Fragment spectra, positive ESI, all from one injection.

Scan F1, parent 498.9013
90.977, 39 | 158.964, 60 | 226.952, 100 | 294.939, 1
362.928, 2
Likely salt cluster ion: C7H3O10F6Na6+. Estimated probability 0.96. RT 1.8 min.

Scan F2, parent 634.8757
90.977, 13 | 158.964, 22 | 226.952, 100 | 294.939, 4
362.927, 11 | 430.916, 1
Reads as inorganic or metal-containing ion. Estimated probability 0.80. RT 1.8 min.

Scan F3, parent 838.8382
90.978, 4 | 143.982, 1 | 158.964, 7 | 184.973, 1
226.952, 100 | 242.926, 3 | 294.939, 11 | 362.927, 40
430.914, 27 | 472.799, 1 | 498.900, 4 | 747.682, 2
Likely salt cluster ion: C12H8O20F6Na11+. Estimated probability 0.89. RT 1.8 min.

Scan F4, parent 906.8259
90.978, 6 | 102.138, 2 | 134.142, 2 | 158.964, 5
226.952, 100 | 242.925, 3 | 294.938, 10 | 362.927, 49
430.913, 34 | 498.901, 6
Likely salt cluster ion: C13H13O26Na14+. Estimated probability 0.90. RT 1.8 min.

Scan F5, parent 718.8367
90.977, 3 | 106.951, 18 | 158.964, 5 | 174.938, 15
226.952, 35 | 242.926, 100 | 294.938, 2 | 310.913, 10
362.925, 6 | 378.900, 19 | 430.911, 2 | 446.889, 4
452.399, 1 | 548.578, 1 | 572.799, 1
Likely salt cluster ion: C10H10O20Na10K+. Estimated probability 0.83. RT 1.8 min.

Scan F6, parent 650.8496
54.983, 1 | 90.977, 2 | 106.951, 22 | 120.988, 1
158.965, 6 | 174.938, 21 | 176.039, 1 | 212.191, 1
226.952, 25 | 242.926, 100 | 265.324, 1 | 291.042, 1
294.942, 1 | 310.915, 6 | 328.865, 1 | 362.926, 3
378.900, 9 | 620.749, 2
Reads as inorganic or metal-containing ion. Estimated probability 0.80. RT 1.8 min.

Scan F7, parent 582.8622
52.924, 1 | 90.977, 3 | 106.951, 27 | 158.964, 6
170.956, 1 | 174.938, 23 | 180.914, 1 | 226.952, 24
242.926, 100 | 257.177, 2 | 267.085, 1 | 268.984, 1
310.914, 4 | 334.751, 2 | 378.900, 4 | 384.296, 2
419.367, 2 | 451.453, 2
Reads as inorganic or metal-containing ion. Estimated probability 0.80. RT 1.8 min.

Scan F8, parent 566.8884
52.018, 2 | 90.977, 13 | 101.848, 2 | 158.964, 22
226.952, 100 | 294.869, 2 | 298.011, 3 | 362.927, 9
Reads as inorganic or metal-containing ion. Estimated probability 0.80. RT 1.8 min.

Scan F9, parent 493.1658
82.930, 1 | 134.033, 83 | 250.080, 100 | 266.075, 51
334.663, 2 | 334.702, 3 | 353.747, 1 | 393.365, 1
Tentative formulas, best first: C19H29N2O13+ (80% of fragment height). RT 1.8 min.

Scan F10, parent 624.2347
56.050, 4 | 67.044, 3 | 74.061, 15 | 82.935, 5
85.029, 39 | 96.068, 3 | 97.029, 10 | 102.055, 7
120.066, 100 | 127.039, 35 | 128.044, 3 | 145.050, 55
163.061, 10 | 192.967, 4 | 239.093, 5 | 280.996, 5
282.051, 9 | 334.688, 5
Tentative composition C22H42NO19+. This ion alone may not settle the call. Estimated probability 0.71. RT 1.8 min.
Peak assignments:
- 56.050 C3H6N+
- 74.061 C3H8NO+
- 85.029 C4H5O2+
- 97.029 C5H5O2+
- 102.055 C4H8NO2+
- 120.066 C4H10NO3+
- 127.039 C6H7O3+
- 145.050 C6H9O4+
- 163.061 C6H11O5+
- 239.093 C12H15O5+

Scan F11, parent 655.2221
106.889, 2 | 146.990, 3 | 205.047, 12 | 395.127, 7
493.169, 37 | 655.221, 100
Tentative composition C28H40NaO16+. Estimated probability 0.57. RT 3.2 min.
Peak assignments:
- 146.990 C2H4NaO6+
- 205.047 C9H10NaO4+
- 493.169 C22H30NaO11+
- 655.221 C28H40NaO16+ (precursor)

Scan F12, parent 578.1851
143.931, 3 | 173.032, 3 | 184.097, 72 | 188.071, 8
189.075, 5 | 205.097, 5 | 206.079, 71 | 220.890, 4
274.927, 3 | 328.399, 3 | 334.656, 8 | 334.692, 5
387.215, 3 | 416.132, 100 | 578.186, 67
Tentative composition C25H33NNaO13+. Estimated probability 0.68. RT 3.3 min.
Peak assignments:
- 184.097 C9H14NO3+
- 188.071 C11H10NO2+
- 206.079 C9H13NNaO3+
- 416.132 C19H23NNaO8+
- 578.186 C25H33NNaO13+ (precursor)

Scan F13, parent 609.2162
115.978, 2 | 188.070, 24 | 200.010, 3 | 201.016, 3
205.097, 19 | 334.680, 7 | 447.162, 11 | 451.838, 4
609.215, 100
Tentative composition C27H38NaO14+. This scan alone may not settle the call. RT 3.3 min.

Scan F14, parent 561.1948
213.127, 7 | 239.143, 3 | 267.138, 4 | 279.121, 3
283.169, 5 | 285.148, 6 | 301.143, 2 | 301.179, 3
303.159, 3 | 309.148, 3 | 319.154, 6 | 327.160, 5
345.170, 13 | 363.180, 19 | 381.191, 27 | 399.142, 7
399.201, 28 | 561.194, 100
Likely Tanegoside (Not validated), COc1cc(C2OCC(C(OC3OC(CO)C(O)C(O)C3O)c3ccc(O)c(OC)c3)C2CO)ccc1O or a close isomer (C26H34O12, [M+Na]+). This scan alone may not settle the call. Estimated probability 0.77. RT 3.4 min.
Structure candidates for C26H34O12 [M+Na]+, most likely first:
- Tanegoside (Not validated), COc1cc(C2OCC(C(OC3OC(CO)C(O)C(O)C3O)c3ccc(O)c(OC)c3)C2CO)ccc1O (0.15)
- something else (0.85)
Peak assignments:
- 213.127 C15H17O+
- 239.143 C17H19O+
- 267.138 C18H19O2+
- 279.121 C13H20NaO5+
- 283.169 C19H23O2+
- 285.148 C18H21O3+
- 301.143 C18H21O4+
- 309.148 C20H21O3+
- 319.154 C18H23O5+
- 327.160 C20H23O4+
- 345.170 C20H25O5+
- 363.180 C20H27O6+
- 399.142 C20H24NaO7+
- 561.194 C26H34NaO12+ (precursor)

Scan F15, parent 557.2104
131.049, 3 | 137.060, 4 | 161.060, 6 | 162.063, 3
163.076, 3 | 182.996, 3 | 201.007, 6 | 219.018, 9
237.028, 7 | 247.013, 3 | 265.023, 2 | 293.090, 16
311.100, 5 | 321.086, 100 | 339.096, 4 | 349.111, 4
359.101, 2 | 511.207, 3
Tentative formulas, best first: C21H38N2O13P+ (94% of fragment height). RT 3.4 min.

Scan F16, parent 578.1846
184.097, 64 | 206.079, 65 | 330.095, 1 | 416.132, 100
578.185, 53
Tentative composition C25H33NNaO13+. Estimated probability 0.68. RT 3.7 min.
Peak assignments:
- 184.097 C9H14NO3+
- 206.079 C9H13NNaO3+
- 416.132 C19H23NNaO8+
- 578.185 C25H33NNaO13+ (precursor)

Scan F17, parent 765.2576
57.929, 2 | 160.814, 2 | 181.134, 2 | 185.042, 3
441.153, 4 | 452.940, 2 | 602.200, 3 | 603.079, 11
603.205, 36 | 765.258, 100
[M+Na]+ of C34H46O18; a weak lead is Eleutheroside E, COc1cc(C2OCC3C(c4cc(OC)c(OC5OC(CO)C(O)C(O)C5O)c(OC)c4)OCC23)cc(OC)c1OC1OC(CO)C(O)C(O)C1O or something close to it. Estimated probability 0.53. RT 3.7 min.
Structure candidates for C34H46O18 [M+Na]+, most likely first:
- Eleutheroside E, COc1cc(C2OCC3C(c4cc(OC)c(OC5OC(CO)C(O)C(O)C5O)c(OC)c4)OCC23)cc(OC)c1OC1OC(CO)C(O)C(O)C1O (0.53)
- COc1cc(C2OCC3C(c4cc(OC)c(OC5OC(OC)C(O)C(O)C5O)c(OC)c4)OCC23)cc(OC)c1OC1OC(CO)C(O)C(O)C1O (0.15)
- COc1cc(C2OCC3C(c4cc(OC)c(OC5OC(CO)C(O)C(O)C5O)c(OC)c4)OCC23)cc(CO)c1OC1OC(CO)C(O)C(O)C1O (0.08)
- COc1cc(C2OCC3C(c4ccc(OC)c(OC5OC(CO)C(O)C(O)C5O)c4OC)OCC23)cc(OC)c1OC1OC(CO)C(O)C(O)C1O (0.03)
- something else (0.21)
Peak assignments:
- 185.042 C6H10NaO5+
- 441.153 C22H26NaO8+
- 603.205 C28H36NaO13+
- 765.258 C34H46NaO18+ (precursor)

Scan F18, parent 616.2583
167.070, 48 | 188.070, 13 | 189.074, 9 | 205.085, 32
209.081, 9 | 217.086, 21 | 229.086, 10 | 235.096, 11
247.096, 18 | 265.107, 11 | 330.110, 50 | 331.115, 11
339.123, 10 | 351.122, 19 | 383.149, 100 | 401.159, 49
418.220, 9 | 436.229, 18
Likely formula C28H38O14 ([M+NH4]+, ion C28H42NO14+). RT 3.7 min.

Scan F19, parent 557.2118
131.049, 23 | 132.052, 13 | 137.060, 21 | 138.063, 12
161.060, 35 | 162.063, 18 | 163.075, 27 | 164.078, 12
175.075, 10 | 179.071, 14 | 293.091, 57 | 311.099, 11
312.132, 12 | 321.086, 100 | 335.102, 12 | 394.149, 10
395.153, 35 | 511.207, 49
Mass differences fit CH2O2 to 511.207. Tentative formulas, best first: C28H33N2O10+ (96% of fragment height). RT 3.8 min.

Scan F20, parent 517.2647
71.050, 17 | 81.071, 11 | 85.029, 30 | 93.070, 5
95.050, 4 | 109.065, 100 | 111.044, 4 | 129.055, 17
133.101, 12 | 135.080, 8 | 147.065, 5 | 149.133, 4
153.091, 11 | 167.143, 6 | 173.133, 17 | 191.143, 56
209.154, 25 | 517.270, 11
Likely formula C25H40O11 ([M+H]+, ion C25H41O11+). Estimated probability 0.87. RT 3.9 min.
Peak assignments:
- 71.050 C4H7O+
- 81.071 C6H9+
- 85.029 C4H5O2+
- 93.070 C7H9+
- 109.065 C7H9O+
- 129.055 C6H9O3+
- 133.101 C10H13+
- 135.080 C9H11O+
- 147.065 C6H11O4+
- 153.091 C9H13O2+
- 167.143 C11H19O+
- 173.133 C13H17+
- 191.143 C13H19O+
- 209.154 C13H21O2+
- 517.270 C25H41O11+ (precursor)

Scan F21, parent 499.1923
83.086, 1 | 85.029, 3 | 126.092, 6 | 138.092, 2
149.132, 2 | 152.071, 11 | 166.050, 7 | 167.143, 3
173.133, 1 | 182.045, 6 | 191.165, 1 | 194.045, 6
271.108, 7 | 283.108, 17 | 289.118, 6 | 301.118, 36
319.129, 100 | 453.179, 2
Likely formula C22H30N2O11 ([M+H]+, ion C22H31N2O11+). Estimated probability 0.86. RT 3.9 min.
Peak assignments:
- 126.092 C7H12NO+
- 152.071 C8H10NO2+
- 166.050 C8H8NO3+
- 182.045 C8H8NO4+
- 194.045 C9H8NO4+
- 271.108 C15H15N2O3+
- 289.118 C15H17N2O4+
- 301.118 C16H17N2O4+
- 319.129 C16H19N2O5+

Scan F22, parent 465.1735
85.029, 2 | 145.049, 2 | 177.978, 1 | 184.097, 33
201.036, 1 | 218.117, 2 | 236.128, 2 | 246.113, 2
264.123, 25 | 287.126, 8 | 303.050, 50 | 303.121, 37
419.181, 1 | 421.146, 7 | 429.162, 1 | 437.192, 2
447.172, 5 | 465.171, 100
Likely formula C21H30O10 ([M+Na]+, ion C21H30NaO10+). RT 3.9 min.

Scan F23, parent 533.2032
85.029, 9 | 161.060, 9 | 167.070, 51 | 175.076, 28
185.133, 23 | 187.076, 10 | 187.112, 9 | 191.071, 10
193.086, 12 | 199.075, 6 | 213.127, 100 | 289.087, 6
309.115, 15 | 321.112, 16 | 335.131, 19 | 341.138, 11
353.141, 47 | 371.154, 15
The ion is C27H33O11+. This scan alone may not settle the call. Estimated probability 0.91. RT 4.0 min.
Peak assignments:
- 85.029 C4H5O2+
- 161.060 C10H9O2+
- 167.070 C9H11O3+
- 175.076 C11H11O2+
- 185.133 C14H17+
- 187.076 C12H11O2+
- 187.112 C13H15O+
- 191.071 C11H11O3+
- 193.086 C11H13O3+
- 199.075 C13H11O2+
- 213.127 C15H17O+
- 289.087 C19H13O3+
- 321.112 C20H17O4+
- 341.138 C20H21O5+

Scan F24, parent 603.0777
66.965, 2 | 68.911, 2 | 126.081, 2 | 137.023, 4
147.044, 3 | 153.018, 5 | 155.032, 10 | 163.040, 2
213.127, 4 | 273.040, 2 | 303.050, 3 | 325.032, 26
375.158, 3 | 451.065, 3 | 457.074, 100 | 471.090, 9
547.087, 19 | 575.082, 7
Tentative composition C30H19O14+. This scan alone may not settle the call. RT 4.0 min.

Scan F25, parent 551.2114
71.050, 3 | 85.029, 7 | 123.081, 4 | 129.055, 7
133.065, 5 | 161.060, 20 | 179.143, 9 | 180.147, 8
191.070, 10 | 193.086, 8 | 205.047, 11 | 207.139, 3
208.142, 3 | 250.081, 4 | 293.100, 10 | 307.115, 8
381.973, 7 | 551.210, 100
[M+H]+ of C27H34O12; a weak lead is Isoeucommin A, COc1cc(C2OCC3C(c4cc(OC)c(O)c(OC)c4)OCC23)ccc1OC1OC(CO)C(O)C(O)C1O or something close to it. Class: Lignan glycosides. This scan alone may not settle the call. Estimated probability 0.51. RT 4.0 min.
Structure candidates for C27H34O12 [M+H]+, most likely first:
- Isoeucommin A, COc1cc(C2OCC3C(c4cc(OC)c(O)c(OC)c4)OCC23)ccc1OC1OC(CO)C(O)C(O)C1O (0.18)
- Eucommin A, COc1cc(C2OCC3C(c4cc(OC)c(OC5OC(CO)C(O)C(O)C5O)c(OC)c4)OCC23)ccc1O (0.04)
- something else (0.78)
Peak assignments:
- 71.050 C4H7O+
- 85.029 C4H5O2+
- 123.081 C8H11O+
- 129.055 C6H9O3+
- 133.065 C9H9O+
- 161.060 C10H9O2+
- 179.143 C12H19O+
- 191.070 C11H11O3+
- 193.086 C11H13O3+
- 207.139 C13H19O2+
- 551.210 C27H35O12+ (precursor)

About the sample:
Sample origin: Arnoglossum plantagineum
Instrument: Orbitrap Fusion
Study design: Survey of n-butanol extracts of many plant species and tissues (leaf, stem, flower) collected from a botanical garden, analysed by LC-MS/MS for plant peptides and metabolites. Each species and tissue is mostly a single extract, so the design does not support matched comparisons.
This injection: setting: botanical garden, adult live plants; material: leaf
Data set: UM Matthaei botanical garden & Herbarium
